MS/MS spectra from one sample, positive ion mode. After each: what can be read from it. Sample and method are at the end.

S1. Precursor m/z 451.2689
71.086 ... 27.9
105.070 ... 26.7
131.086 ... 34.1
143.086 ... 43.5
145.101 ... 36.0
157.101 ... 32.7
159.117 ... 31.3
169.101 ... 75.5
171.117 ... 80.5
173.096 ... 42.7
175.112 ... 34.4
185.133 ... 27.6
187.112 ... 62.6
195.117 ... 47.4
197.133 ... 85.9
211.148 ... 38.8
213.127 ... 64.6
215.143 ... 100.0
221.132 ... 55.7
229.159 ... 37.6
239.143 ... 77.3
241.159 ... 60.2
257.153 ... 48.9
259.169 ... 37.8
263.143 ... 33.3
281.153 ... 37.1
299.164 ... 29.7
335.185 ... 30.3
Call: Fragment formulas: 215.143 C15H19O+, 197.133 C15H17+. Ion C25H39O7+, likely [M+H]+ of C25H38O7; structure open. RT = 182 s

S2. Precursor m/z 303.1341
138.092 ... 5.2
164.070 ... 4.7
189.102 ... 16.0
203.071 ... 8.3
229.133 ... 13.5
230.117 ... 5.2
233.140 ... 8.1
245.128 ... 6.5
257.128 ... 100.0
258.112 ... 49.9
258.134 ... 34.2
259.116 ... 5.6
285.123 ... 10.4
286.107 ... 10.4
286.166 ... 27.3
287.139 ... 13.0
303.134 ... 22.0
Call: Neutral losses: NH3 to 286.107, CH3NO to 258.112, CH2O2 to 257.128, C2H2O3 to 229.133. Ion C16H19N2O4+, likely [M+H]+ of C16H18N2O4; structure open. A better scan would help confirm this. RT = 184 s

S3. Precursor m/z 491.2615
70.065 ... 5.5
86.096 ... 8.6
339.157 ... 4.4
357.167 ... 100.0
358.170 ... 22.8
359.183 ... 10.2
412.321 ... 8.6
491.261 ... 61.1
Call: Ion C25H40NaO8+, likely [M+Na]+ of C25H40O8; structure open. A better scan would help confirm this. RT = 191 s

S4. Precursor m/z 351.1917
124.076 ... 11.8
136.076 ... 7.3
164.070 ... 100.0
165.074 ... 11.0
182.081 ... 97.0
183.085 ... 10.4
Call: Tentative composition C18H27N2O5+. This ion alone may not settle the call. RT = 198 s

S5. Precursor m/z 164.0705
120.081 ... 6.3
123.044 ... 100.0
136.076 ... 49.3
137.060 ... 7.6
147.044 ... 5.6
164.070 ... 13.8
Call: Neutral losses: CO to 136.076. Ion formula C9H10NO2+; adduct and structure open. A better scan would help confirm this. RT = 199 s

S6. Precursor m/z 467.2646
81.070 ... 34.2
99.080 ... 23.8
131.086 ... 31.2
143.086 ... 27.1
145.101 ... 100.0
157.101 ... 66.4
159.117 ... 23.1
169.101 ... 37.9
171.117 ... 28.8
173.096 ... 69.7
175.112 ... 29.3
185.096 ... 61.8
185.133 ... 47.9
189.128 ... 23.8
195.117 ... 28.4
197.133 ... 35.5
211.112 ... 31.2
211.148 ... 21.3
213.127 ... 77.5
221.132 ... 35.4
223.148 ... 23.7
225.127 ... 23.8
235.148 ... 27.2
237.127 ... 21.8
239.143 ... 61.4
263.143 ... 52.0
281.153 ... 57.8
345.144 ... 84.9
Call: Low-mass fragments fit 171.117 C13H15+, 169.101 C13H13+, 157.101 C12H13+, 145.101 C11H13+, 143.086 C11H11+, 131.086 C10H11+, 99.080 C6H11O+, 81.070 C6H9+. No confident formula. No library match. RT = 211 s

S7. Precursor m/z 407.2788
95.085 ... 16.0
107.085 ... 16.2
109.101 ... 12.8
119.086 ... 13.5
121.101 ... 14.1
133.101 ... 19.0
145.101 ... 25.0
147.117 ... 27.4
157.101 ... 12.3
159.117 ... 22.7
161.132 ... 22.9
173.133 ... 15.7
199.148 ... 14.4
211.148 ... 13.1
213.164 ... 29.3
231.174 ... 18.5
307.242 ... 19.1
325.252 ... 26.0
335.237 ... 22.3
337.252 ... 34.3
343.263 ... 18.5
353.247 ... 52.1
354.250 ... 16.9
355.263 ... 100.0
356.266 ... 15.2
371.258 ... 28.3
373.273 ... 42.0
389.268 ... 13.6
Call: Neutral losses: H2O to 389.268, 2 H2O to 371.258, 3 H2O to 353.247, CH2O2 + H2O to 343.263. Ion formula C24H39O5+; adduct and structure open. RT = 211 s

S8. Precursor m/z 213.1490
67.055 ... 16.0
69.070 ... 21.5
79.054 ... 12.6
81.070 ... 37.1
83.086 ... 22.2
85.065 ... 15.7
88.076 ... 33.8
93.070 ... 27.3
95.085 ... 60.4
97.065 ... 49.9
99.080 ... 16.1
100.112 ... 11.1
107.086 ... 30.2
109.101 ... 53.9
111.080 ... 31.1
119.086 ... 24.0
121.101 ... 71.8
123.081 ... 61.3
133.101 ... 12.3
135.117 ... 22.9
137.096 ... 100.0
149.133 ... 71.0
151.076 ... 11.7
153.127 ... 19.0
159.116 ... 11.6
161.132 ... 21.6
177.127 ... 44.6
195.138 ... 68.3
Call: Neutral losses: H2O to 195.138, 2 H2O to 177.127, C2H4O2 to 153.127, CH2O2 + H2O to 149.133. Ion C12H21O3+, likely [M+H]+ of C12H20O3; structure open. RT = 218 s

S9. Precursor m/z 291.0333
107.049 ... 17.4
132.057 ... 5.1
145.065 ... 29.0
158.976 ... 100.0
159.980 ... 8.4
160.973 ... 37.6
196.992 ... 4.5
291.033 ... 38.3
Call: Tentative composition C16H13Cl2O+. RT = 219 s

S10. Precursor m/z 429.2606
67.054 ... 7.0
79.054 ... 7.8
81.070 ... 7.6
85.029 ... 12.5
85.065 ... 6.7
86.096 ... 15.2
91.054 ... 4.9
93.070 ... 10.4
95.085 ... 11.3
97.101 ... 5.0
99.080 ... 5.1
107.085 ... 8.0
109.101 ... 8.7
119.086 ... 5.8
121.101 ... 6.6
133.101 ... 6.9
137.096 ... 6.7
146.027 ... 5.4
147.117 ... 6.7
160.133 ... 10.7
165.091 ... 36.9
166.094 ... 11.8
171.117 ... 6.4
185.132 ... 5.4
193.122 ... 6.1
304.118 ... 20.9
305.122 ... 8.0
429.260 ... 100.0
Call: Low-mass fragments fit 165.091 C10H13O2+, 160.133 C8H18NO2+, 109.101 C8H13+, 107.085 C8H11+, 95.085 C7H11+, 93.070 C7H9+, 86.096 C5H12N+, 85.029 C4H5O2+. No confident formula. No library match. RT = 222 s

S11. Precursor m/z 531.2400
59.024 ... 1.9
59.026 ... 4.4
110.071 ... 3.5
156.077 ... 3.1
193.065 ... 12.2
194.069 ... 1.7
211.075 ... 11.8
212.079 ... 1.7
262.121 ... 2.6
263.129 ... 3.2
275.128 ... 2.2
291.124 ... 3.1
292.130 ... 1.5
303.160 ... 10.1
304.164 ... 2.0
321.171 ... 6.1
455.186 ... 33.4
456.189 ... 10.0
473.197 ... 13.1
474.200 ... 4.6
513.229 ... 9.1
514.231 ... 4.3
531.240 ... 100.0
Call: Neutral losses: H2O to 513.229. Low-mass fragments fit 156.077 C6H10N3O2+, 110.071 C5H8N3+. No confident formula. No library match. RT = 224 s

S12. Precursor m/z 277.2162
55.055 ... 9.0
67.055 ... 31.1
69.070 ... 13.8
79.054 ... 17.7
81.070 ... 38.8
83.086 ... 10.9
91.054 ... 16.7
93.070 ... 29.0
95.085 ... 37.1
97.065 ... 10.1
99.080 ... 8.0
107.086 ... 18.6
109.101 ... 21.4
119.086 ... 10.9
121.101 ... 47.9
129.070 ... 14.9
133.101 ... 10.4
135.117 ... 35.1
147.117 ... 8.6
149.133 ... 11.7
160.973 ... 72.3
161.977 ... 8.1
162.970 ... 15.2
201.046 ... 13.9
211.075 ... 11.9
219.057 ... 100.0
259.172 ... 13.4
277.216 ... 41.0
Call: Ion formula C18H29O2+; adduct and structure open. RT = 250 s

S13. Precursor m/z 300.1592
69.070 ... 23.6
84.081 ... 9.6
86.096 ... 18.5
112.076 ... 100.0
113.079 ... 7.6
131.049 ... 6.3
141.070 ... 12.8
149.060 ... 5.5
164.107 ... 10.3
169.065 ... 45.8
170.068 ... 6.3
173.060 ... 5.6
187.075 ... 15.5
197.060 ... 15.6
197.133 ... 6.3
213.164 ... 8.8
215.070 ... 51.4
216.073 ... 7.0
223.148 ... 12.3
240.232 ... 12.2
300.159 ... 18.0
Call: [M+H]+ of C18H21NO3; best candidate, uncertain: O=C(C=CC=CC=Cc1ccc(O)c(O)c1)N1CCCCC1. RT = 253 s.
Chance of each structure for C18H21NO3 [M+H]+: O=C(C=CC=CC=Cc1ccc(O)c(O)c1)N1CCCCC1 55%; not listed 45%

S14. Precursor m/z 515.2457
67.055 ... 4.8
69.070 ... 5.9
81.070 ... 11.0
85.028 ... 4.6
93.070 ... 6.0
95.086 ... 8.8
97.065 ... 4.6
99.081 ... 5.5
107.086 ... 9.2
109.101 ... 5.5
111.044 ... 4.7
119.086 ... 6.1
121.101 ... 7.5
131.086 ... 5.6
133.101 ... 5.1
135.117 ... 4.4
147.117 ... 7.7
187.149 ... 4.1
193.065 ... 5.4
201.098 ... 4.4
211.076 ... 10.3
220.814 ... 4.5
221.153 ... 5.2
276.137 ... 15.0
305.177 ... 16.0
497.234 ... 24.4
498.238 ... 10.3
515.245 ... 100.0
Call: Low-mass fragments fit 147.117 C11H15+, 121.101 C9H13+, 119.086 C9H11+, 107.086 C8H11+, 95.086 C7H11+, 93.070 C7H9+, 81.070 C6H9+, 69.070 C5H9+. No confident formula. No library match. RT = 259 s

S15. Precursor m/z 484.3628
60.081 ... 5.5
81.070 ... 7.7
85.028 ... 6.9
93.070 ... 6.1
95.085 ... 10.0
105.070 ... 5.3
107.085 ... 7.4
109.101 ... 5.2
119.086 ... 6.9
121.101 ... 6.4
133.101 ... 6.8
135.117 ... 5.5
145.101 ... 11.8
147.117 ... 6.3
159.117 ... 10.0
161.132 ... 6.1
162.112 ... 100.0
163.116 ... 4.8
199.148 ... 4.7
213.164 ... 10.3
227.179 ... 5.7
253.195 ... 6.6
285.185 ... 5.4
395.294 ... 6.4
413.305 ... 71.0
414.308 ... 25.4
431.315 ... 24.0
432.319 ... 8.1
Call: Tentative composition C27H50NO6+. RT = 263 s

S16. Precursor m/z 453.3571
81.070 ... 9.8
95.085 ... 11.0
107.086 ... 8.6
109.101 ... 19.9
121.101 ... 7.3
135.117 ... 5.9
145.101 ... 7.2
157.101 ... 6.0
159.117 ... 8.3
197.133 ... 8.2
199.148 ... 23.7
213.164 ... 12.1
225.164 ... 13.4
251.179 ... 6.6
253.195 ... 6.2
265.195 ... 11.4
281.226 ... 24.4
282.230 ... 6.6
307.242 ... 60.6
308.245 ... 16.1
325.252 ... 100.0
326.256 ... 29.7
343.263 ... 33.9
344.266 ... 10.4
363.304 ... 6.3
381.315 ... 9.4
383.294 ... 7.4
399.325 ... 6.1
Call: Ion formula C27H49O5+; adduct and structure open. Much of the strong signal is not assigned to this ion. RT = 264 s

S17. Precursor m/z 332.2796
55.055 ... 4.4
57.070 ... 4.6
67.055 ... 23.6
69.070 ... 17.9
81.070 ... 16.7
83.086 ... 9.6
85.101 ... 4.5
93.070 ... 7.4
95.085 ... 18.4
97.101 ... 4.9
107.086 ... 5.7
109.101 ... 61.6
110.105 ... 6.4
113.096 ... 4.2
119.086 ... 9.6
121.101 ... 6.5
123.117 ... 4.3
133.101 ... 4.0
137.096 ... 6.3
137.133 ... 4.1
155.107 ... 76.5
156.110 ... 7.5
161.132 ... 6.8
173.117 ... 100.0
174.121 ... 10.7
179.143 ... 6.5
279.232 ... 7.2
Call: Fragments: 173.117 C9H17O3+, 155.107 C9H15O2+. Ion C18H38NO4+, likely [M+NH4]+ of C18H34O4; structure open. Likely class: Fatty Acyls. RT = 269 s

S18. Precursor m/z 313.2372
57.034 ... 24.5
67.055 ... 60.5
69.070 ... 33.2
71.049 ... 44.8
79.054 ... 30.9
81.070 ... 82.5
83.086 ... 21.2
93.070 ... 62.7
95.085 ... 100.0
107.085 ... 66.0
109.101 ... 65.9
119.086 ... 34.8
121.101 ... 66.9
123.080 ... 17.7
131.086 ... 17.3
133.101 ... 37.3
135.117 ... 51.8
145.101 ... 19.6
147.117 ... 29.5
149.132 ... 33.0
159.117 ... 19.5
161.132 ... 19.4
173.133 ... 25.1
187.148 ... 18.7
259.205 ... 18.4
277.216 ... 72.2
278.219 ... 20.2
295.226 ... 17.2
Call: Neutral losses: H2O to 295.226, 2 H2O to 277.216, 3 H2O to 259.205. A weak lead: FA 18:1;O3, C18H34O5, [M+H-H2O]+. RT = 270 s

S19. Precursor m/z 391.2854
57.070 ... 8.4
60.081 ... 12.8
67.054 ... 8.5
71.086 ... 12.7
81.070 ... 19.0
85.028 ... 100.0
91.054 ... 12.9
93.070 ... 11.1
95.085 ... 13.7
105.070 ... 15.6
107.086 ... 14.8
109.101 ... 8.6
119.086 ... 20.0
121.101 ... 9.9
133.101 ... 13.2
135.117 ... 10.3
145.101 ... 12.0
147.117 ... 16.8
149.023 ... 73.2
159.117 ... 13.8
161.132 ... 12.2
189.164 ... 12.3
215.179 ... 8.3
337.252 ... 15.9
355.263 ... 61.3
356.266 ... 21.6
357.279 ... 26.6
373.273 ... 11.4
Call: Tentative composition C24H39O4+. Likely class: Steroids and steroid derivatives. RT = 270 s

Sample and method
Source: Homo sapiens
MS platform: Q Exactive
Material: stool
Clinical group: schizophrenia
Method: positive mode, Q Exactive
Study: Schizophrenia and aging study
Tags: Metabolomics, Stool, LC/MS
